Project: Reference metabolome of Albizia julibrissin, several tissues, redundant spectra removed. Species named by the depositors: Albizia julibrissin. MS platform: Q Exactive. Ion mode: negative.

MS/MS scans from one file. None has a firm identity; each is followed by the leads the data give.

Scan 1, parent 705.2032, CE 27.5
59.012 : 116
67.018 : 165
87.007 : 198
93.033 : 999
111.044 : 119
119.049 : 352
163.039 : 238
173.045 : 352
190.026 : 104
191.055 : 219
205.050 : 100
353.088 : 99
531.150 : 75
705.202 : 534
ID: Ion C33H37O17-, likely [M-H]- of C33H38O17; structure open.

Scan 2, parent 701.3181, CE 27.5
145.028 : 74
151.003 : 101
209.118 : 538 <C12H17O3->
227.034 : 63 <C13H7O4->
227.129 : 67 <C12H19O4->
243.029 : 190 <C13H7O5->
254.022 : 53
255.030 : 278
255.233 : 600 <C16H31O2->
271.025 : 935
272.029 : 89
300.027 : 999 <C15H8O7-•>
301.035 : 349 <C15H9O7->
701.318 : 816 <C37H49O13- (precursor)>
ID: Ion C37H49O13-, likely [M-H]- of C37H50O13; structure open. Likely class: Flavonoids.

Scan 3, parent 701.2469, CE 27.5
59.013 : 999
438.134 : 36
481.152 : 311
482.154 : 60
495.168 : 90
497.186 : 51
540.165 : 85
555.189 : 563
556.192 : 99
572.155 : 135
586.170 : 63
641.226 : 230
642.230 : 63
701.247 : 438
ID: Mass differences fit C2H4O2 to 641.226, C6H10O4 to 555.189. Tentative formulas, best first: C34H39F2N4O8S- (score 0.81, explains 100%). If right, neutral C34H40F2N4O8S, [M-H]-. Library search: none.

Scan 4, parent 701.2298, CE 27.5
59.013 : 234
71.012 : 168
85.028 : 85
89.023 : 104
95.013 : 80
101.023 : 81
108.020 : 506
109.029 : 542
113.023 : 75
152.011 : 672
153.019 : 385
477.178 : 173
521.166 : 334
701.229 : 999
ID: Mass differences fit C6H12O6 to 521.166. Fragments with one fitting formula: 108.020 C4H2N3O-. No confident formula. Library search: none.

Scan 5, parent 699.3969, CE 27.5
59.013 : 47
71.013 : 36
89.023 : 29
101.023 : 33
171.102 : 999 <C9H15O3->
172.105 : 46
235.082 : 58 <C9H15O7->
253.093 : 82 <C9H17O8->
291.197 : 181 <C18H27O3->
309.207 : 456 <C18H29O4->
310.211 : 35
527.288 : 21
545.296 : 37
699.401 : 30 <C36H59O13- (precursor)>
ID: Ion C36H59O13-, likely [M-H]- of C36H60O13; structure open.

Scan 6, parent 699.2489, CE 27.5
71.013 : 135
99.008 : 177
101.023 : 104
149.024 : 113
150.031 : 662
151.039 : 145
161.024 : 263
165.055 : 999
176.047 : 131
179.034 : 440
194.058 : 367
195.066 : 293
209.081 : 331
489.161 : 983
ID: Fragments with one fitting formula: 150.031 C6H4N3O2-. No confident formula. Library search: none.

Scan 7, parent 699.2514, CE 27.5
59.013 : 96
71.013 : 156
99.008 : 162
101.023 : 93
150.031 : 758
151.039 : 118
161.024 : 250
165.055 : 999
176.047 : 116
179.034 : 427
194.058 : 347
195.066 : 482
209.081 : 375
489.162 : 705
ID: Fragments with one fitting formula: 150.031 C6H4N3O2-. No confident formula. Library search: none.

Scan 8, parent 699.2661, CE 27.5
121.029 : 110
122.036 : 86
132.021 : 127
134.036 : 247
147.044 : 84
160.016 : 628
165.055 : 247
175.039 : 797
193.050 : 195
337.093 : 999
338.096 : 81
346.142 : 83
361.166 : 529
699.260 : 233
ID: Fragments with one fitting formula: 122.036 C5H4N3O-. No confident formula. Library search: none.

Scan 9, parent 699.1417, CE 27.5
59.013 : 152
88.987 : 336
151.003 : 149
165.019 : 88 <C8H5O4->
165.055 : 87 <C9H9O3->
178.999 : 86
195.066 : 151 <C10H11O4->
255.030 : 201
271.025 : 422
300.027 : 999 <C15H8O7-•>
301.035 : 418 <C15H9O7->
447.093 : 96 <C21H19O11->
609.146 : 978 <C27H29O16- loss of C2H2O4>
610.151 : 132
ID: Ion C29H31O20-, likely [M+HCOO]- of C28H30O18; structure open. Likely class: Flavonoids.

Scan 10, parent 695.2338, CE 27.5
132.021 : 197
134.036 : 254
160.016 : 925
175.039 : 977 <C10H7O3->
181.086 : 297 <C10H13O3->
193.050 : 220 <C10H9O4->
199.097 : 501 <C10H15O4->
309.078 : 229 <C18H13O5->
312.100 : 135 <C18H16O5-•>
327.124 : 202 <C19H19O5->
337.093 : 999 <C16H17O8->
339.124 : 164 <C20H19O5->
477.162 : 133 <C20H29O13->
695.233 : 372 <C36H39O14- (precursor)>
ID: Tentatively Pinoresinol-4'-o-[6'-o-(e)-feruloyl]-beta-glucopyranoside, COc1cc(C=CC(=O)OCC2OC(Oc3ccc(C4OCC5C(c6ccc(O)c(OC)c6)OCC45)cc3OC)C(O)C(O)C2O)ccc1O or a related isomer (C36H40O14, [M-H]-). Likely class: Lignan glycosides.
Ranked candidates for C36H40O14 [M-H]-: COc1cc(C=CC(=O)OC2C(Oc3ccc(C4OCC5C(c6ccc(O)c(OC)c6)OCC45)cc3OC)OC(CO)C(O)C2O)ccc1O (in silico), p=0.06 | COc1cc(C=CC(=O)OC2C(O)C(CO)OC(Oc3ccc(C4OCC5C(c6ccc(O)c(OC)c6)OCC45)cc3OC)C2O)ccc1O (in silico), p=0.04 | Pinoresinol-4'-o-[6'-o-(e)-feruloyl]-beta-glucopyranoside, COc1cc(C=CC(=O)OCC2OC(Oc3ccc(C4OCC5C(c6ccc(O)c(OC)c6)OCC45)cc3OC)C(O)C(O)C2O)ccc1O, p=0.03 | something else, p=0.87

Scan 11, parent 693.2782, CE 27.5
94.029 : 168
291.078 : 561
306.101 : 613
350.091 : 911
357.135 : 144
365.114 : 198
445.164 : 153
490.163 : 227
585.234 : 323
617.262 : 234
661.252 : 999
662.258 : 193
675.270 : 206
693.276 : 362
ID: Mass differences fit CH4O to 661.252. Tentative formulas, best first: C35H41N4O11- (score 0.16, explains 92%). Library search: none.

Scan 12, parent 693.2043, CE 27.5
132.021 : 83
134.036 : 501
137.024 : 80 <C7H5O3->
149.060 : 170 <C9H9O2->
160.016 : 454
175.039 : 458 <C10H7O3->
178.026 : 328 <C9H6O4-•>
193.050 : 999 <C10H9O4->
194.054 : 50
323.076 : 46
337.093 : 362 <C16H17O8->
339.123 : 44 <C20H19O5->
531.151 : 655 <C26H27O12->
532.154 : 102
ID: Likely helonioside A, COc1cc(C=CC(=O)OCC2OC(CO)(OC3OC(CO)C(O)C(O)C3O)C(OC(=O)C=Cc3ccc(O)c(OC)c3)C2O)ccc1O or a close isomer (C32H38O17, [M-H]-).

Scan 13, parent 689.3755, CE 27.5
59.013 : 83
71.013 : 77
101.023 : 58
165.128 : 97 <C11H17O->
183.138 : 999 <C11H19O2->
209.118 : 66 <C12H17O3->
211.133 : 996 <C12H19O3->
212.138 : 64
215.128 : 159 <C11H19O4->
227.128 : 60
253.093 : 87 <C9H17O8->
657.349 : 803 <C33H53O13- loss of CH4O>
658.353 : 145
689.378 : 59 <C34H57O14- (precursor)>
ID: Ion C34H57O14-, likely [M-H]- of C34H58O14; structure open.

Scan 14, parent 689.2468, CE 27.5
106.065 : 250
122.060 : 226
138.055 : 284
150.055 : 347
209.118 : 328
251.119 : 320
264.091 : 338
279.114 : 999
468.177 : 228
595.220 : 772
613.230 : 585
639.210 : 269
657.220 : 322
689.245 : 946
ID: Mass differences fit CH4O to 657.220. Tentative formulas, best first: C35H37N4O11- (score 0.27, explains 92%). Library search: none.

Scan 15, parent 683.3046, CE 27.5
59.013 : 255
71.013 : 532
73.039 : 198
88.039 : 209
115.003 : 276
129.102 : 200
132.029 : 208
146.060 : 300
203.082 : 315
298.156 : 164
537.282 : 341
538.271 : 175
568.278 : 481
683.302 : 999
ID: No confident formula. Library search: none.

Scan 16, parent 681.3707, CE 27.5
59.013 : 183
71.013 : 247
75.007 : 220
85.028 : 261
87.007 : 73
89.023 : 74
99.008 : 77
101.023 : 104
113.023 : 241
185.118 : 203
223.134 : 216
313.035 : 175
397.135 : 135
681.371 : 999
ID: Tentative formulas, best first: C33H53N4O11- (score 0.08, explains 81%). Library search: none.

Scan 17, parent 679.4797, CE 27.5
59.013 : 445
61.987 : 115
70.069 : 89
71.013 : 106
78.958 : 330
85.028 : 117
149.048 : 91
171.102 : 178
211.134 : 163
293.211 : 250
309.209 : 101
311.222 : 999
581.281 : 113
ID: Ion formula probably C39H67O9-.

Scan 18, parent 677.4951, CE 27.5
81.033 : 70 <C3H3N3-•>
83.049 : 193
119.049 : 39 <C6H5N3-•>
160.040 : 70 <C9H6NO2->
163.039 : 29
190.027 : 12
207.150 : 18 <C12H19N2O->
224.177 : 32 <C12H22N3O->
225.161 : 122 <C12H21N2O2->
367.103 : 13
450.344 : 14 <C24H44N5O3->
451.330 : 66 <C24H43N4O4->
531.151 : 14
677.497 : 999 <C36H65N6O6- (precursor)>
ID: Ion formula probably C36H65N6O6-.

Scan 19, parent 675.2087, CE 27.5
96.959 : 185
109.028 : 242
125.023 : 999
137.023 : 227
151.040 : 173 <C8H7O3->
161.023 : 273
163.039 : 145
175.039 : 153 <C10H7O3->
223.097 : 258 <C12H15O4->
289.072 : 598 <C15H13O6->
385.129 : 223 <C21H21O7->
407.078 : 196 <C22H15O8->
505.151 : 400 <C28H25O9->
523.161 : 603 <C28H27O10->
ID: The ion is C36H35O13-.

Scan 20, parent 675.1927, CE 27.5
67.018 : 112
87.008 : 177
93.033 : 838
111.044 : 111
119.049 : 321
160.016 : 73
161.024 : 82 <C9H5O3->
163.039 : 184 <C9H7O3->
173.045 : 236 <C7H9O5->
175.039 : 87 <C10H7O3->
191.055 : 999 <C7H11O6->
337.093 : 111 <C16H17O8->
499.146 : 429 <C22H27O13->
675.193 : 754 <C32H35O16- (precursor)>
ID: Ion formula probably C32H35O16-. The call may need more than this one scan.

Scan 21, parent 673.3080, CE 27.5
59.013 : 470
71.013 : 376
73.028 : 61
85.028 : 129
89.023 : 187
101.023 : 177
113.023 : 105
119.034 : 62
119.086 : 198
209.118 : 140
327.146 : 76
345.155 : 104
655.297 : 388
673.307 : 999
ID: Mass differences fit H2O to 655.297. Tentative formulas, best first: C33H45N4O11- (score 0.08, explains 84%). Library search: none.

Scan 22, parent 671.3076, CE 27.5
78.958 : 58
151.003 : 71
152.995 : 42
178.998 : 42
227.034 : 26
243.030 : 112 <C13H7O5->
254.022 : 27
255.030 : 270
255.233 : 72 <C16H31O2->
271.025 : 562
272.030 : 40
300.028 : 999 <C15H8O7-•>
301.034 : 235
671.308 : 455 <C36H47O12- (precursor)>
ID: Ion C36H47O12-, likely [M-H]- of C36H48O12; structure open.
Ranked candidates for C36H48O12 [M-H]-: CCCCCCCCCCCCCCCC(=O)OCC1OC(Oc2c(-c3ccc(O)c(O)c3)oc3cc(O)cc(O)c3c2=O)C(O)C1O (in silico), p=0.13 | CCCCCCCCCCCCCCCC(=O)OC1COC(Oc2c(-c3ccc(O)c(O)c3)oc3cc(O)cc(O)c3c2=O)C(O)C1O (in silico), p=0.03 | something else, p=0.84

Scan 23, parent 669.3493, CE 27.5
59.013 : 122
71.012 : 84
165.128 : 162 <C11H17O->
183.138 : 999 <C11H19O2->
195.138 : 130 <C12H19O2->
205.124 : 117 <C13H17O2->
209.117 : 80
223.134 : 891 <C13H19O3->
224.137 : 55
227.129 : 118 <C12H19O4->
253.092 : 89 <C9H17O8->
459.225 : 78 <C22H35O10->
463.217 : 73
669.350 : 857 <C34H53O13- (precursor)>
ID: A weak lead: MGDG 25:5;O3, C34H54O13, [M-H]-.

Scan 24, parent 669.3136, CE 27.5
59.013 : 108
71.013 : 82
142.998 : 84
174.016 : 156 <C6H6O6-•>
183.138 : 313 <C11H19O2->
195.139 : 105 <C12H19O2->
205.123 : 95 <C13H17O2->
209.118 : 968 <C12H17O3->
211.134 : 207 <C12H19O3->
223.134 : 999 <C13H19O3->
227.129 : 188 <C12H19O4->
253.093 : 113 <C9H17O8->
495.297 : 190 <C27H43O8->
651.303 : 107 <C33H47O13- loss of H2O>
ID: Ion formula probably C33H49O14-.

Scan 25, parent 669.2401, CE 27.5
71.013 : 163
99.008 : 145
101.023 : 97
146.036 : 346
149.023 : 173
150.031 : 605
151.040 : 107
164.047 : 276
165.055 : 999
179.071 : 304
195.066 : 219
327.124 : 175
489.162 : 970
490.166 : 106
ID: Fragments with one fitting formula: 150.031 C6H4N3O2-. No confident formula. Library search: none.

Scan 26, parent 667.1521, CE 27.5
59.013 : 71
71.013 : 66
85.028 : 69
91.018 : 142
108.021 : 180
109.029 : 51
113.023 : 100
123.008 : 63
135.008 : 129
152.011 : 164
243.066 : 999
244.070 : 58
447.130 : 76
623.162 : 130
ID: Mass differences fit CO2 to 623.162. Fragments with one fitting formula: 108.021 C4H2N3O-. No confident formula. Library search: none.

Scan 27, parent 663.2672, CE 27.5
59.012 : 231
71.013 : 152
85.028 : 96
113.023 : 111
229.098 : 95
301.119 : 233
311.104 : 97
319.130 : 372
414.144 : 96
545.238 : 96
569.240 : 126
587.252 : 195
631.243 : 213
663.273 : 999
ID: Tentative formulas, best first: C34H39N4O10- (score 0.18, explains 88%). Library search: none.

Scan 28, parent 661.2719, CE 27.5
59.013 : 511
71.013 : 375
75.007 : 335
85.028 : 373
113.023 : 343
209.118 : 165 <C12H17O3->
241.145 : 177 <C13H21O4->
255.030 : 255
271.025 : 462
300.028 : 791 <C15H8O7-•>
301.035 : 500 <C15H9O7->
433.077 : 152
617.281 : 999 <C29H45O14- loss of CO2>
643.204 : 313
ID: Ion formula probably C30H45O16-.

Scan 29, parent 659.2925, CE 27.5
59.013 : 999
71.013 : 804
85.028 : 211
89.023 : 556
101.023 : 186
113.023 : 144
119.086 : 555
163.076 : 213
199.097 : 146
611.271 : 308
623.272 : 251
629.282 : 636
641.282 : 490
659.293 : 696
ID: Mass differences fit H2O to 641.282, CH2O to 629.282, 2 H2O to 623.272. No confident formula. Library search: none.
